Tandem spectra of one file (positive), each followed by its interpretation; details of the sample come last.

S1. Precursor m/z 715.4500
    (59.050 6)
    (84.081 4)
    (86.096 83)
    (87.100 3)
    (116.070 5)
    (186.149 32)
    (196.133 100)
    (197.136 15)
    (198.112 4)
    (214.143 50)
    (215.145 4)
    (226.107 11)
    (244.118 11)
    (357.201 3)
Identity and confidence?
Fragments with one fitting formula: 86.096 C5H12N+, 59.050 C3H7O+. Possible markers: 86.096 (leucine or isoleucine immonium). Formula: undetermined. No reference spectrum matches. RT 5.1 min.

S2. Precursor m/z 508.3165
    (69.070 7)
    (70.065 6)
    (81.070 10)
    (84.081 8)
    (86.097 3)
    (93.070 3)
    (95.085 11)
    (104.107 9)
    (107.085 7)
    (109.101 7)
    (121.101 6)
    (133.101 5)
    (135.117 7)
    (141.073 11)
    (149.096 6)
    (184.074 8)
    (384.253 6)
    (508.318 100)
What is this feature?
Fragments with one fitting formula: 135.117 C10H15+, 133.101 C10H13+, 109.101 C8H13+, 107.085 C8H11+, 104.107 C5H14NO+, 95.085 C7H11+, 93.070 C7H9+, 86.097 C5H12N+, 84.081 C5H10N+, 81.070 C6H9+, 70.065 C4H8N+, 69.070 C5H9+. Possible markers: 104.107 (choline), 84.081 (lysine or pipecolate immonium), 70.065 (proline immonium). Formula: undetermined. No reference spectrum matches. RT 5.1 min.

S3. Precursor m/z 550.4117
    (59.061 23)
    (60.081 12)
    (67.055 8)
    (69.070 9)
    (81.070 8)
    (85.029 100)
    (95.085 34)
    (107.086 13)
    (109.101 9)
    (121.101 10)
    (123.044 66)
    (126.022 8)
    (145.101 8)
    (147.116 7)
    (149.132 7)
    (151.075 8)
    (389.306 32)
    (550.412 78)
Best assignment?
Ion C32H56NO6+, likely [M+H]+ of C32H55NO6; structure open. A better scan would help confirm this. Estimated probability 0.81. RT 5.1 min.
Ranked candidates for C32H55NO6 [M+H]+: C[N+](C)(C)CC(CC(=O)[O-])OC(=O)CCCCCCCCCCCCCCCCCCc1cc(O)cc(O)c1 (in silico) 18% | other 82%
Peaks: 550.412 C32H56NO6+ precursor | 389.306 C25H41O3+ (loss of C7H15NO3) | 151.075 C9H11O2+ | 149.132 C11H17+ | 147.116 C11H15+ | 145.101 C11H13+ | 123.044 C7H7O2+ | 109.101 C8H13+ | 107.086 C8H11+ | 95.085 C7H11+ | 85.029 C4H5O2+ | 81.070 C6H9+ | 69.070 C5H9+ | 67.055 C5H7+ | 60.081 C3H10N+

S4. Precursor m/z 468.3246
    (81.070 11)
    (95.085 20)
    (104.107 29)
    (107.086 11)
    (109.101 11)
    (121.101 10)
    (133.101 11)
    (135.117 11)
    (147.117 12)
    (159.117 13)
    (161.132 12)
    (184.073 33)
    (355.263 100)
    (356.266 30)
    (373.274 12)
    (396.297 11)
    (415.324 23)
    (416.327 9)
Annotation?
Fragments with one fitting formula: 161.132 C12H17+, 159.117 C12H15+, 147.117 C11H15+, 135.117 C10H15+, 133.101 C10H13+, 109.101 C8H13+, 107.086 C8H11+, 104.107 C5H14NO+, 95.085 C7H11+, 81.070 C6H9+. Possible markers: 104.107 (choline). Formula: undetermined. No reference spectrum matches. RT 4.9 min.

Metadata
Organism or sample type: Mus musculus
MS platform: Q Exactive
Study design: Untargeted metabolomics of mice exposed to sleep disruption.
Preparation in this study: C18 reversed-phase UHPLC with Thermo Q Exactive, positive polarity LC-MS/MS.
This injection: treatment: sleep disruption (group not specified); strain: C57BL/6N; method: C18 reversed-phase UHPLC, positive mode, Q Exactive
Data set: ONR MouseStudy
